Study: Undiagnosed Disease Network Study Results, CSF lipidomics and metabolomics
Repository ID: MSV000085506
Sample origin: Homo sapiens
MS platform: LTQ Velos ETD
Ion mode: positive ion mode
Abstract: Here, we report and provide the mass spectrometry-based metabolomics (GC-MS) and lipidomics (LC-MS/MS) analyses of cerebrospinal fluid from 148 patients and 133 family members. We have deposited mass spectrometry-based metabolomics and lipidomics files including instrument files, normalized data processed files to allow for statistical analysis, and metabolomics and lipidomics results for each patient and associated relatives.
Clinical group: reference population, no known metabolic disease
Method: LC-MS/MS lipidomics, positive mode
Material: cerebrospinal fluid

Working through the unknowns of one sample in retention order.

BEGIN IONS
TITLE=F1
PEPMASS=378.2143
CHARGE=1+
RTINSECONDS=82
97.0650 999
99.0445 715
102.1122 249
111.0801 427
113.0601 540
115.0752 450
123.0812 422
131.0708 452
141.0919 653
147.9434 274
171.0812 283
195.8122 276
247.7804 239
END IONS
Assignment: Ion formula probably C17H32NO8+. This scan alone may not settle the call. Estimated probability 0.63.
Peaks: 171.0812 C12H11O+; 141.0919 C8H13O2+; 131.0708 C6H11O3+; 123.0812 C8H11O+; 115.0752 C6H11O2+; 113.0601 C6H9O2+; 111.0801 C7H11O+; 99.0445 C5H7O2+; 97.0650 C6H9O+

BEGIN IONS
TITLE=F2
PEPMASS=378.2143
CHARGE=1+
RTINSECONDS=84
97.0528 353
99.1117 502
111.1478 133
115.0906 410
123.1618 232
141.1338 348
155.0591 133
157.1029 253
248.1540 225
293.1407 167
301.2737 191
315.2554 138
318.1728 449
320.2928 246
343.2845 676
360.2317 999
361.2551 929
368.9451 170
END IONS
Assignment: Ion formula probably C17H32NO8+. This scan alone may not settle the call. Some main peaks are unassigned, so the spectrum may be mixed.

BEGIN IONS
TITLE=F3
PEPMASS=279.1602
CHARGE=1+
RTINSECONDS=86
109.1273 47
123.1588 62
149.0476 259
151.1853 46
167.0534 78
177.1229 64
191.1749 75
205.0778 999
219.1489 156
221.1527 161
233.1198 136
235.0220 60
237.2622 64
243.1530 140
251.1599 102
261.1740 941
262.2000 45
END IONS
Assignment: The ion is C16H23O4+. This scan alone may not settle the call. Some main peaks are unassigned, so the spectrum may be mixed.

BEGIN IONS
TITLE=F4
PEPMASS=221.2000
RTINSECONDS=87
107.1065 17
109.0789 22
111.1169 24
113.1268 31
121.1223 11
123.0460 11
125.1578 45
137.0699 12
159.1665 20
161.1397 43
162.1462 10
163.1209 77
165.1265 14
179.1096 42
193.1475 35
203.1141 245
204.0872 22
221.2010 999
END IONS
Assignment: Fragments with one fitting formula: 111.1169 C8H15+. Formula: undetermined. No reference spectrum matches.

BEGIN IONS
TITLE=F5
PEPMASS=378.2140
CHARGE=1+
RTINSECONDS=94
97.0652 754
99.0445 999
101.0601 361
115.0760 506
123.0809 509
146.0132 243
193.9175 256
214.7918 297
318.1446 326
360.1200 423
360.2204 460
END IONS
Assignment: Ion formula probably C17H32NO8+. This scan alone may not settle the call. Estimated probability 0.71.
Peaks: 123.0809 C8H11O+; 115.0760 C6H11O2+; 101.0601 C5H9O2+; 99.0445 C5H7O2+; 97.0652 C6H9O+

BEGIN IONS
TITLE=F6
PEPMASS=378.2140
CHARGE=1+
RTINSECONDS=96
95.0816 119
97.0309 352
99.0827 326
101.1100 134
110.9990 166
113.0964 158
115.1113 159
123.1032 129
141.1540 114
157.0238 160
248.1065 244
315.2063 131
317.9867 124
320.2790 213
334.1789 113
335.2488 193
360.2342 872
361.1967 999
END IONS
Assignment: Ion formula probably C17H32NO8+. This scan alone may not settle the call.

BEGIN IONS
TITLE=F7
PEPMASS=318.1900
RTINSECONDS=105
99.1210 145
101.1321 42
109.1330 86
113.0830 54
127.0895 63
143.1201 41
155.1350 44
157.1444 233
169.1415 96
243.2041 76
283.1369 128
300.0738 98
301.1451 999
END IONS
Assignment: The ion is C15H28NO6+. This scan alone may not settle the call. Some main peaks are unassigned, so the spectrum may be mixed.

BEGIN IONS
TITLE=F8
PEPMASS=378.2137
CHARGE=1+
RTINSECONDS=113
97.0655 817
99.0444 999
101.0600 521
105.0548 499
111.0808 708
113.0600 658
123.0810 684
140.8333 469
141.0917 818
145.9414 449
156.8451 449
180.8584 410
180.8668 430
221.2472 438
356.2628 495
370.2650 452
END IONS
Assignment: Ion formula probably C17H32NO8+. This scan alone may not settle the call. Estimated probability 0.68.
Peaks: 141.0917 C8H13O2+; 123.0810 C8H11O+; 113.0600 C6H9O2+; 111.0808 C7H11O+; 105.0548 C4H9O3+; 101.0600 C5H9O2+; 99.0444 C5H7O2+; 97.0655 C6H9O+

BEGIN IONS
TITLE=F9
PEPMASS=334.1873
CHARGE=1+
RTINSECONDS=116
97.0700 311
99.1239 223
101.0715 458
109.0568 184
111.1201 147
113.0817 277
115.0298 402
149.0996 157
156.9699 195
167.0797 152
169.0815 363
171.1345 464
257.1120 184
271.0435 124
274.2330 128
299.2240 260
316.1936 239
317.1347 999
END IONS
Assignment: Ion formula probably C15H28NO7+. This scan alone may not settle the call. Some main peaks are unassigned, so the spectrum may be mixed.

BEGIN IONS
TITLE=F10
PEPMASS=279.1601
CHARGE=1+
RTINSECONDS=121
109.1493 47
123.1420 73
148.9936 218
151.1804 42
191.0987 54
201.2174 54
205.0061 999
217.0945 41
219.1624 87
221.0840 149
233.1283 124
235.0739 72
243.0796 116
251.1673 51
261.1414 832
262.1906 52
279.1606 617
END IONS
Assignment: The ion is C16H23O4+. This scan alone may not settle the call. Some main peaks are unassigned, so the spectrum may be mixed.

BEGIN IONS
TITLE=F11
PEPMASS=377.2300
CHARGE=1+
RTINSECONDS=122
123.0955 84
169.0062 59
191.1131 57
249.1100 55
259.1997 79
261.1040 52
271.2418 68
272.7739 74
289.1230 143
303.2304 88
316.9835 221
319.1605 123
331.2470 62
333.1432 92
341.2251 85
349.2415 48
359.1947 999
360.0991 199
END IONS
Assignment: Ion formula probably C20H34NaO5+. This scan alone may not settle the call. Some main peaks are unassigned, so the spectrum may be mixed.

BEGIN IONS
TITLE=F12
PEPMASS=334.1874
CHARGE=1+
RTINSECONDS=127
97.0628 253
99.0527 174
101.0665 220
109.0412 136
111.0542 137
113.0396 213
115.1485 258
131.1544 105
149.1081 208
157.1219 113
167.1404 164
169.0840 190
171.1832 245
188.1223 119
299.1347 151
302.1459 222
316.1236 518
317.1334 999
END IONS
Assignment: The ion is C15H28NO7+. This scan alone may not settle the call. Some main peaks are unassigned, so the spectrum may be mixed.

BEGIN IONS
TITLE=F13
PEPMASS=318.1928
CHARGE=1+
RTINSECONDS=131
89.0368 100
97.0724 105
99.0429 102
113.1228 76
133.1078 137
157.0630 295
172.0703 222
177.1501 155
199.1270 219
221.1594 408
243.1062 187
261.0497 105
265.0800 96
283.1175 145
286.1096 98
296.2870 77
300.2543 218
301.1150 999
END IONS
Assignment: The ion is C15H28NO6+. This scan alone may not settle the call. Some main peaks are unassigned, so the spectrum may be mixed.

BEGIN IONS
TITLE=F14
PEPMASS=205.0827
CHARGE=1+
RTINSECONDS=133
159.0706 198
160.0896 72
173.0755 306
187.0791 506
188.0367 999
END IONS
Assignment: The ion is C7H13N2O5+. This scan alone may not settle the call. Some main peaks are unassigned, so the spectrum may be mixed.

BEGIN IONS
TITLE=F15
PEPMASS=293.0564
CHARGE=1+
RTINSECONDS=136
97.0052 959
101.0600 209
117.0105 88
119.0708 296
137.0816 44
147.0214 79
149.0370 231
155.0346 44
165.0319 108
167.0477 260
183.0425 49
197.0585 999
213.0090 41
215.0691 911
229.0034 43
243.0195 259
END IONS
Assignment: Fragments with one fitting formula: 119.0708 C5H11O3+. Tentative formulas, best first: C14H14O5P+ (score 0.38, explains 91%). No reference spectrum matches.

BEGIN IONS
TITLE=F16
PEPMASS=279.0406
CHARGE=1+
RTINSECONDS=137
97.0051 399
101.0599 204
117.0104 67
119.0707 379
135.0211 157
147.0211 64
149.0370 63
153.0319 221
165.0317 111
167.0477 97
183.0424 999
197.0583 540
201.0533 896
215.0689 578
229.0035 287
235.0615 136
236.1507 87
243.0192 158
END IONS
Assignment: Precursor loses 2 H2O to 243.0192. Fragments with one fitting formula: 119.0707 C5H11O3+. Formula: undetermined. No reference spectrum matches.

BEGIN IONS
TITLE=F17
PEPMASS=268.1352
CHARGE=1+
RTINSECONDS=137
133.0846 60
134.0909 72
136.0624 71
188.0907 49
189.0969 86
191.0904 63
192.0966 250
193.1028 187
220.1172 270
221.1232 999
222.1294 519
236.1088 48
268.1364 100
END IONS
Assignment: Precursor loses CH2O2 to 222.1294, C2H5NO2 to 193.1028. Formula: undetermined. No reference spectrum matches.

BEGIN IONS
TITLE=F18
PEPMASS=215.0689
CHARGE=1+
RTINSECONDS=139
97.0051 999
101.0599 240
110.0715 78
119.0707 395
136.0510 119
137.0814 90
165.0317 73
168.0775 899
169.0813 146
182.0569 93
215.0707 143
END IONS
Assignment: Ion formula probably C11H12NaO3+. This scan alone may not settle the call. Estimated probability 0.73.
Peaks: 215.0707 precursor; 101.0599 C5H9O2+

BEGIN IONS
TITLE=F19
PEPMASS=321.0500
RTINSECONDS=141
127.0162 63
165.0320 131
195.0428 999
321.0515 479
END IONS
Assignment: Tentative formulas, best first: C8H19O9P2+ (score 0.50, explains 100%); C10H14N2O8P+ (score 0.14, explains 100%). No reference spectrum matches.

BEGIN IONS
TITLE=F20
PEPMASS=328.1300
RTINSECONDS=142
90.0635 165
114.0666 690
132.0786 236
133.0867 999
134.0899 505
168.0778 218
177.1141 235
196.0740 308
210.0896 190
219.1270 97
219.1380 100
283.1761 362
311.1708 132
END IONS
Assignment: Tentatively Clofibride, CN(C)C(=O)CCCOC(=O)C(C)(C)Oc1ccc(Cl)cc1 (C16H22ClNO4, [M+H]+). This scan alone may not settle the call. Estimated probability 0.57.
Peaks: 219.1380 C14H19O2+; 210.0896 C8H17ClNO3+; 196.0740 C7H15ClNO3+; 168.0778 C6H15ClNO2+
Ranked candidates for C16H22ClNO4 [M+H]+: Clofibride, CN(C)C(=O)CCCOC(=O)C(C)(C)Oc1ccc(Cl)cc1 (0.57); none of these (0.43)

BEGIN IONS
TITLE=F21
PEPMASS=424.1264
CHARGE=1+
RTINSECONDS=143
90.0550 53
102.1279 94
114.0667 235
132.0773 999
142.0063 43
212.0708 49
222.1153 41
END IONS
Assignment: Fragments with one fitting formula: 102.1279 C6H16N+, 90.0550 C3H8NO2+. Formula: undetermined. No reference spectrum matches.

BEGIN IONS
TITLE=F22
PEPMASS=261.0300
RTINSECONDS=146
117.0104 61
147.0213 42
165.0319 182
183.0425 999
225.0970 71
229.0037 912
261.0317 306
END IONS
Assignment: Likely metal adduct ion. Estimated probability 0.72.

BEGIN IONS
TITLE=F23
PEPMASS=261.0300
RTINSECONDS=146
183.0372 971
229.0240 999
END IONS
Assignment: Likely metal adduct ion. This scan alone may not settle the call. Estimated probability 0.71.

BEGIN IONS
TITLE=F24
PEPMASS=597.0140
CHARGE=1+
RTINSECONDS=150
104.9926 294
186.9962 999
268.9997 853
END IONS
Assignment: Reads as salt cluster ion (C14H21O14Na8+). Estimated probability 0.94.

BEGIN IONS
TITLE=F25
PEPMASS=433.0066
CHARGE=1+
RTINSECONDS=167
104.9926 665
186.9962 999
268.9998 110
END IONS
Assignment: Reads as salt cluster ion (C10H15O10Na6+). Estimated probability 0.87.
